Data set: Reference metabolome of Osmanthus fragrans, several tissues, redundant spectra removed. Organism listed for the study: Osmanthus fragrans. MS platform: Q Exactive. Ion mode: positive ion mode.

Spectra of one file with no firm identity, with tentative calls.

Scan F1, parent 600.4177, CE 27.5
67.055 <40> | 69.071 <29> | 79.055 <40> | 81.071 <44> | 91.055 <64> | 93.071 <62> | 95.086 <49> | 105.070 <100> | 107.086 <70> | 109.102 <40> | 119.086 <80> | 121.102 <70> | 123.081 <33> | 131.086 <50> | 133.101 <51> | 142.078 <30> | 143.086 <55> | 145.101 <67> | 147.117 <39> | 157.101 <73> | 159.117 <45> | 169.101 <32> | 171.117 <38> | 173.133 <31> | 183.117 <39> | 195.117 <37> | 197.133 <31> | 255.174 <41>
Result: Fragments with one fitting formula: 173.133 C13H17+, 171.117 C13H15+, 169.101 C13H13+, 159.117 C12H15+, 157.101 C12H13+, 147.117 C11H15+, 145.101 C11H13+, 143.086 C11H11+, 133.101 C10H13+, 131.086 C10H11+, 123.081 C8H11O+, 121.102 C9H13+, 119.086 C9H11+, 109.102 C8H13+, 107.086 C8H11+, 105.070 C8H9+, 95.086 C7H11+, 93.071 C7H9+, 91.055 C7H7+. Candidate ion formulas, none certain: C36H59NO4P+ 0.13. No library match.

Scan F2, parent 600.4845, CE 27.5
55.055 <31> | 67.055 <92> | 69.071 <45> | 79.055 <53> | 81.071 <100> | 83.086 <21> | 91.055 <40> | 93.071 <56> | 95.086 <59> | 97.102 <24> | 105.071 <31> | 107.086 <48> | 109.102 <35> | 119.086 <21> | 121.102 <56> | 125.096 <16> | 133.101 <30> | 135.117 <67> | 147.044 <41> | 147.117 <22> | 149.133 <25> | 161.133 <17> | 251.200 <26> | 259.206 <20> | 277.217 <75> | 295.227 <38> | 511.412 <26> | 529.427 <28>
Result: Likely formula C34H62O7 ([M+NH4]+, ion C34H66NO7+).
Annotated peaks: m/z 55.055 C4H7+; m/z 67.055 C5H7+; m/z 69.071 C5H9+; m/z 79.055 C6H7+; m/z 81.071 C6H9+; m/z 83.086 C6H11+; m/z 91.055 C7H7+; m/z 93.071 C7H9+; m/z 95.086 C7H11+; m/z 97.102 C7H13+; m/z 105.071 C8H9+; m/z 107.086 C8H11+; m/z 109.102 C8H13+; m/z 119.086 C9H11+; m/z 121.102 C9H13+; m/z 125.096 C8H13O+; m/z 133.101 C10H13+; m/z 135.117 C10H15+; m/z 147.044 C9H7O2+; m/z 147.117 C11H15+; m/z 149.133 C11H17+; m/z 161.133 C12H17+; m/z 251.200 C16H27O2+; m/z 259.206 C18H27O+; m/z 277.217 C18H29O2+; m/z 295.227 C18H31O3+; m/z 529.427 C34H57O4+ loss of H9NO3

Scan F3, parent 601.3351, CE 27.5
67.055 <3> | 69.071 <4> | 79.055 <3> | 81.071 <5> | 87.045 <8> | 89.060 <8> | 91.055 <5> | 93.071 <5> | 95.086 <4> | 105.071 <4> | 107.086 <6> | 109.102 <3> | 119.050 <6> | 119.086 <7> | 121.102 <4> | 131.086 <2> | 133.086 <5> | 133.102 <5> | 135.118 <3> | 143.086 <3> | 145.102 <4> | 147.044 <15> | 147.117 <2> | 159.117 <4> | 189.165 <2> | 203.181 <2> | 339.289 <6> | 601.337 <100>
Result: Ion formula probably C32H50NaO9+.
Annotated peaks: m/z 67.055 C5H7+; m/z 69.071 C5H9+; m/z 79.055 C6H7+; m/z 81.071 C6H9+; m/z 87.045 C4H7O2+; m/z 91.055 C7H7+; m/z 93.071 C7H9+; m/z 95.086 C7H11+; m/z 105.071 C8H9+; m/z 107.086 C8H11+; m/z 109.102 C8H13+; m/z 119.050 C8H7O+; m/z 119.086 C9H11+; m/z 121.102 C9H13+; m/z 131.086 C10H11+; m/z 133.102 C10H13+; m/z 135.118 C10H15+; m/z 143.086 C11H11+; m/z 145.102 C11H13+; m/z 147.044 C9H7O2+; m/z 147.117 C11H15+; m/z 159.117 C12H15+; m/z 189.165 C14H21+; m/z 203.181 C15H23+; m/z 339.289 C21H39O3+; m/z 601.337 precursor

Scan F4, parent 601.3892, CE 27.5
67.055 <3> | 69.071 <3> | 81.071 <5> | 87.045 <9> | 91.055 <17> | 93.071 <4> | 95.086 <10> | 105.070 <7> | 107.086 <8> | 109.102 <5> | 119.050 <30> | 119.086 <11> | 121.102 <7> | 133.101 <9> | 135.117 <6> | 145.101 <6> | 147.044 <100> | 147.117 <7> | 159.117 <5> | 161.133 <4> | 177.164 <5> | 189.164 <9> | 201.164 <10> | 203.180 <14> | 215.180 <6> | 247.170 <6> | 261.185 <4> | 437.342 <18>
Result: Likely formula C39H52O5 ([M+H]+, ion C39H53O5+).
Annotated peaks: m/z 81.071 C6H9+; m/z 87.045 C4H7O2+; m/z 91.055 C7H7+; m/z 93.071 C7H9+; m/z 95.086 C7H11+; m/z 105.070 C8H9+; m/z 107.086 C8H11+; m/z 109.102 C8H13+; m/z 119.050 C8H7O+; m/z 119.086 C9H11+; m/z 121.102 C9H13+; m/z 133.101 C10H13+; m/z 135.117 C10H15+; m/z 145.101 C11H13+; m/z 147.044 C9H7O2+; m/z 147.117 C11H15+; m/z 159.117 C12H15+; m/z 161.133 C12H17+; m/z 177.164 C13H21+; m/z 189.164 C14H21+; m/z 201.164 C15H21+; m/z 203.180 C15H23+; m/z 215.180 C16H23+; m/z 247.170 C16H23O2+; m/z 437.342 C30H45O2+ loss of C9H8O3
Ranked candidates: 3-O-cis-Coumaroylmaslinic acid, CC1(C)CCC2(C(=O)O)CCC3(C)C(=CCC4C5(C)CC(O)C(OC(=O)C=Cc6ccc(O)cc6)C(C)(C)C5CCC43C)C2C1 as [M+H-H2O]+, p=6%; CC1(C)CCC23CCC4(C)C5(C)CCC6C(C)(C)C(OC(=O)C=Cc7ccc(O)cc7)CCC6(C)C5C=CC4(OC2=O)C3C1 as [M+H]+ (in silico), p=6%; CC1CCC2(C(=O)O)CCC3(C)C(=CCC4C5(C)CC(O)C(OC(=O)C=Cc6ccc(O)cc6)C(C)(C)C5CCC43C)C2C1C as [M+H-H2O]+, p=5%; other, p=83%

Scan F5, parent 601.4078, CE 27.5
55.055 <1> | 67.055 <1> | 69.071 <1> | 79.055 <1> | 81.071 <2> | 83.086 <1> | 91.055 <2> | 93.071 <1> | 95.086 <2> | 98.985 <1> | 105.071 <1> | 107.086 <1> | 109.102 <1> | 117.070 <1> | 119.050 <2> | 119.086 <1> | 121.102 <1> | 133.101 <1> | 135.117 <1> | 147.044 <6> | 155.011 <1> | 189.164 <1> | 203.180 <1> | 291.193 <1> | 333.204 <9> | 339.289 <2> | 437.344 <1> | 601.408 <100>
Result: Fragments with one fitting formula: 135.117 C10H15+, 133.101 C10H13+, 121.102 C9H13+, 119.086 C9H11+, 117.070 C9H9+, 109.102 C8H13+, 107.086 C8H11+, 105.071 C8H9+, 95.086 C7H11+, 93.071 C7H9+, 91.055 C7H7+. Candidate ion formulas, none certain: C34H58NaO7+ 0.18. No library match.

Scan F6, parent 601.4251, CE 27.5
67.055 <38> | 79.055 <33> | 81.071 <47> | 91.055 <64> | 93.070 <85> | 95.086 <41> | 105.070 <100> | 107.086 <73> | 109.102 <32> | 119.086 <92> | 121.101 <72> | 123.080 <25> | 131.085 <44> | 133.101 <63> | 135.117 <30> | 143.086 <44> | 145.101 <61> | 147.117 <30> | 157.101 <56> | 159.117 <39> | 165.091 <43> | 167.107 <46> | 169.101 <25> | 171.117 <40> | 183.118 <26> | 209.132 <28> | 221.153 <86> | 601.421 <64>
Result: Fragments with one fitting formula: 171.117 C13H15+, 169.101 C13H13+, 159.117 C12H15+, 157.101 C12H13+, 147.117 C11H15+, 145.101 C11H13+, 143.086 C11H11+, 135.117 C10H15+, 133.101 C10H13+, 131.085 C10H11+, 123.080 C8H11O+, 121.101 C9H13+, 119.086 C9H11+, 109.102 C8H13+, 107.086 C8H11+, 105.070 C8H9+, 95.086 C7H11+, 93.070 C7H9+, 91.055 C7H7+, 79.055 C6H7+. No confident formula. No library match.

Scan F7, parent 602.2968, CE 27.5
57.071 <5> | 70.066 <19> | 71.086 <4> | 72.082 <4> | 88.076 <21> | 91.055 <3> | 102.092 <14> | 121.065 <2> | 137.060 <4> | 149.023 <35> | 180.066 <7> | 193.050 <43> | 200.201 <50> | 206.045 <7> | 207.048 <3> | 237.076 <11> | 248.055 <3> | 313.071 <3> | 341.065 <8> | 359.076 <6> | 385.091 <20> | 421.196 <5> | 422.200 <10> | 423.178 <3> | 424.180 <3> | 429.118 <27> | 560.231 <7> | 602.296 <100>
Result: Fragments with one fitting formula: 102.092 C5H12NO+, 91.055 C7H7+, 88.076 C4H10NO+. No confident formula. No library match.

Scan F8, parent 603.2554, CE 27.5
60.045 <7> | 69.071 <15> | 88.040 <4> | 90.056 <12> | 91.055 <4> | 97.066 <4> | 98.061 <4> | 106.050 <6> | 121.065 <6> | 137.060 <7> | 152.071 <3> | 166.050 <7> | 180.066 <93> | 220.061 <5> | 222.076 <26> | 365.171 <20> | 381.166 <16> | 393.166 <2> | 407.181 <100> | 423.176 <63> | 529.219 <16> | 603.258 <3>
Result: Fragments with one fitting formula: 121.065 C8H9O+, 106.050 C3H8NO3+, 90.056 C3H8NO2+. Candidate ion formulas, none certain: C30H39N2O11+ 0.23. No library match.

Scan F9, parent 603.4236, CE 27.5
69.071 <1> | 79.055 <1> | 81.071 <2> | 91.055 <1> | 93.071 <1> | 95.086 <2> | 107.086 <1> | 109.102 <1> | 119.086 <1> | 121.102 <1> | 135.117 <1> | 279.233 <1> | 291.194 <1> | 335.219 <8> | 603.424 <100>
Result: Fragments with one fitting formula: 135.117 C10H15+, 121.102 C9H13+, 119.086 C9H11+, 109.102 C8H13+, 107.086 C8H11+, 95.086 C7H11+, 93.071 C7H9+, 91.055 C7H7+. Candidate ion formulas, none certain: C34H60NaO7+ 0.38. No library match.

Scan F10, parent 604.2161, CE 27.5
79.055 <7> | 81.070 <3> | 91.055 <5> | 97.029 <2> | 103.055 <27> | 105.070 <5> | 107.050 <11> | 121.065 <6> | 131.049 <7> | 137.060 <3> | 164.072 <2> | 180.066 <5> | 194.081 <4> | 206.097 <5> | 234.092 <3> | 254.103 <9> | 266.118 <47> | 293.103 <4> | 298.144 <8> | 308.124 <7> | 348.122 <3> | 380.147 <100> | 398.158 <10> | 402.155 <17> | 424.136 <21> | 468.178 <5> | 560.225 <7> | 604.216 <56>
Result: Fragments with one fitting formula: 121.065 C8H9O+, 107.050 C7H7O+, 103.055 C8H7+. Candidate ion formulas, none certain: C26H39NO13P+ 0.24; C31H35NNaO10+ 0.12. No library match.

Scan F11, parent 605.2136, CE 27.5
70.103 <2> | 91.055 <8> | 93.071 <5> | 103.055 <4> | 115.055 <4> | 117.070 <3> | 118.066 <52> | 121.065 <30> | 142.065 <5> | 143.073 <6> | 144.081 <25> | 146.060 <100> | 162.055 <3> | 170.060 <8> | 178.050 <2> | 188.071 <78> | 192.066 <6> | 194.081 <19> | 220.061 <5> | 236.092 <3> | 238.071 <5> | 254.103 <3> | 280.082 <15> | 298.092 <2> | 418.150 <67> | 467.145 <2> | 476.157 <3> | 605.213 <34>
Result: Ion formula probably C32H33N2O10+.
Annotated peaks: m/z 91.055 C7H7+; m/z 93.071 C7H9+; m/z 115.055 C9H7+; m/z 118.066 C8H8N+; m/z 121.065 C8H9O+; m/z 142.065 C10H8N+; m/z 144.081 C10H10N+; m/z 146.060 C9H8NO+; m/z 170.060 C11H8NO+; m/z 188.071 C11H10NO2+; m/z 192.066 C10H10NO3+; m/z 194.081 C10H12NO3+; m/z 220.061 C11H10NO4+; m/z 238.071 C11H12NO5+; m/z 280.082 C13H14NO6+; m/z 418.150 C21H24NO8+ loss of C11H9NO2; m/z 605.213 precursor

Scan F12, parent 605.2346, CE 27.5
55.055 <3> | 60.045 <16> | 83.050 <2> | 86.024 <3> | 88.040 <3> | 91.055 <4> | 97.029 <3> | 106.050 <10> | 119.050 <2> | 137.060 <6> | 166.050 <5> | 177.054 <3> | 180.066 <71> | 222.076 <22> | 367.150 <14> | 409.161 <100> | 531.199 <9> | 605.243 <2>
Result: Fragments with one fitting formula: 106.050 C3H8NO3+. Candidate ion formulas, none certain: C29H37N2O12+ 0.21. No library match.

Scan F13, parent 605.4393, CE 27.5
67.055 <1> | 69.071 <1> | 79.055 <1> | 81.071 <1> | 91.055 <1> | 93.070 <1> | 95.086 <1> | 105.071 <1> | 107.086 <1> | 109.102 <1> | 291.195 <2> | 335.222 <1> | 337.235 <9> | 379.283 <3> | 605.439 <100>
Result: Fragments with one fitting formula: 109.102 C8H13+, 107.086 C8H11+, 95.086 C7H11+, 93.070 C7H9+, 91.055 C7H7+, 81.071 C6H9+. Candidate ion formulas, none certain: C34H62NaO7+ 0.41. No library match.

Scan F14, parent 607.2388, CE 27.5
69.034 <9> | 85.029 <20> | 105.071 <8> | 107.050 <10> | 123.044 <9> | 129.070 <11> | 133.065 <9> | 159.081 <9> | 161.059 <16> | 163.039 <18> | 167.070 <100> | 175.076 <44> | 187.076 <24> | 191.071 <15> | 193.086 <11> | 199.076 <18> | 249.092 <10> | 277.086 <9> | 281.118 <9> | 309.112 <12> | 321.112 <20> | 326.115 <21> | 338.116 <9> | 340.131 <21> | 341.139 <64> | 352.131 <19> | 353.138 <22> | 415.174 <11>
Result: Tentatively Woorenoside II, COc1cc(C2Oc3c(OC)cc(C=CCOC4OC(CO)C(O)C(O)C4O)cc3C2COC(C)=O)cc(OC)c1OC or a related isomer (C30H38O13, [M+H]+).
Annotated peaks: m/z 69.034 C4H5O+; m/z 85.029 C4H5O2+; m/z 105.071 C8H9+; m/z 107.050 C7H7O+; m/z 123.044 C7H7O2+; m/z 129.070 C10H9+; m/z 133.065 C9H9O+; m/z 159.081 C11H11O+; m/z 161.059 C10H9O2+; m/z 163.039 C9H7O3+; m/z 167.070 C9H11O3+; m/z 175.076 C11H11O2+; m/z 187.076 C12H11O2+; m/z 191.071 C11H11O3+; m/z 193.086 C11H13O3+; m/z 199.076 C13H11O2+; m/z 249.092 C17H13O2+; m/z 277.086 C18H13O3+; m/z 281.118 C18H17O3+; m/z 309.112 C19H17O4+; m/z 321.112 C20H17O4+; m/z 326.115 C19H18O5+•; m/z 340.131 C20H20O5+•; m/z 341.139 C20H21O5+; m/z 352.131 C21H20O5+•; m/z 353.138 C21H21O5+

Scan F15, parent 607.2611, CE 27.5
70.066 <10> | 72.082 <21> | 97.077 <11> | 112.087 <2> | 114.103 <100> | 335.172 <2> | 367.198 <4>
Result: Fragments with one fitting formula: 114.103 C5H12N3+, 97.077 C5H9N2+. Candidate ion formulas, none certain: C28H39N4O11+ 0.09. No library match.

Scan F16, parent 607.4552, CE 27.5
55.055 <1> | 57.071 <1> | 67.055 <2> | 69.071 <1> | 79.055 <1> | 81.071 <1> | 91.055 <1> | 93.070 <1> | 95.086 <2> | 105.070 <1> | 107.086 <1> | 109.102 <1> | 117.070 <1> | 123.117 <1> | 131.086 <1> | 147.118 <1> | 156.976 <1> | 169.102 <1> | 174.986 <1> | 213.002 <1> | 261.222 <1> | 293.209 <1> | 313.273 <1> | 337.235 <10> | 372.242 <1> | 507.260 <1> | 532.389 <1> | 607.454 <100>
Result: Ion formula probably C34H64NaO7+.
Annotated peaks: m/z 55.055 C4H7+; m/z 57.071 C4H9+; m/z 67.055 C5H7+; m/z 69.071 C5H9+; m/z 79.055 C6H7+; m/z 81.071 C6H9+; m/z 91.055 C7H7+; m/z 93.070 C7H9+; m/z 95.086 C7H11+; m/z 105.070 C8H9+; m/z 107.086 C8H11+; m/z 109.102 C8H13+; m/z 117.070 C9H9+; m/z 123.117 C9H15+; m/z 131.086 C10H11+; m/z 147.118 C11H15+; m/z 156.976 C3H2NaO6+; m/z 169.102 C13H13+; m/z 174.986 C3H4NaO7+; m/z 213.002 C6H6NaO7+; m/z 261.222 C18H29O+; m/z 293.209 C16H30NaO3+; m/z 313.273 C19H37O3+; m/z 337.235 C18H34NaO4+; m/z 607.454 precursor

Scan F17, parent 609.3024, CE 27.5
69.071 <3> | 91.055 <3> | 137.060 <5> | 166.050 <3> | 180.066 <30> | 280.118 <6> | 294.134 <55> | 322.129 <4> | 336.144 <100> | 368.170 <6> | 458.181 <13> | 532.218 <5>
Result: Candidate ion formulas, none certain: C30H45N2O11+ 0.36. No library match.

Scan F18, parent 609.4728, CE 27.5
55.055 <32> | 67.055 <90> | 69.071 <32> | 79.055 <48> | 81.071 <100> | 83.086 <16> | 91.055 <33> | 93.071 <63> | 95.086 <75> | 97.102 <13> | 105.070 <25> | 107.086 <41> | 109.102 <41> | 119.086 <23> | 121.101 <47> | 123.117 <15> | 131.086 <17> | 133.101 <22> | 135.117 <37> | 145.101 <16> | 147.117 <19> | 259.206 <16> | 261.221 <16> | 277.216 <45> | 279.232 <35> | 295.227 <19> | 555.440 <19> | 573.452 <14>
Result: Precursor loses 2 H2O to 573.452. Fragments with one fitting formula: 147.117 C11H15+, 145.101 C11H13+, 135.117 C10H15+, 133.101 C10H13+, 131.086 C10H11+, 123.117 C9H15+, 121.101 C9H13+, 119.086 C9H11+, 109.102 C8H13+, 107.086 C8H11+, 105.070 C8H9+, 97.102 C7H13+, 95.086 C7H11+, 93.071 C7H9+, 91.055 C7H7+, 83.086 C6H11+, 81.071 C6H9+, 79.055 C6H7+. No confident formula. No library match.

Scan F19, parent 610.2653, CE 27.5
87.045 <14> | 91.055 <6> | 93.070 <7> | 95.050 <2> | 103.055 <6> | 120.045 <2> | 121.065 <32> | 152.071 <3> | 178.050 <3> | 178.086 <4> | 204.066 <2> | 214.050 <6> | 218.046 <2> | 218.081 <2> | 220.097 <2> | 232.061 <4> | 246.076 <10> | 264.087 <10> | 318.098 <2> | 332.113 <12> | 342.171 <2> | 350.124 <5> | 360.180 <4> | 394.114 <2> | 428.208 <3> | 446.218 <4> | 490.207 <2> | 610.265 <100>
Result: Candidate ion formulas, none certain: C33H40NO10+ 0.58. Assuming C33H40NO10+: fragments: 490.207 C25H32NO9+, 446.218 C24H32NO7+, 428.208 C24H30NO6+, 394.114 C18H20NO9+, 360.180 C20H26NO5+, 350.124 C17H20NO7+, 342.171 C20H24NO4+, 332.113 C17H18NO6+, 318.098 C16H16NO6+, 264.087 C13H14NO5+, 246.076 C13H12NO4+, 232.061 C12H10NO4+, 220.097 C12H14NO3+, 218.081 C12H12NO3+, 218.046 C11H8NO4+, 214.050 C12H8NO3+, 204.066 C11H10NO3+, 178.086 C10H12NO2+, 178.050 C9H8NO3+, 152.071 C8H10NO2+, 121.065 C8H9O+, 120.045 C7H6NO+, 103.055 C8H7+, 95.050 C6H7O+, 93.070 C7H9+, 91.055 C7H7+, 87.045 C4H7O2+. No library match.
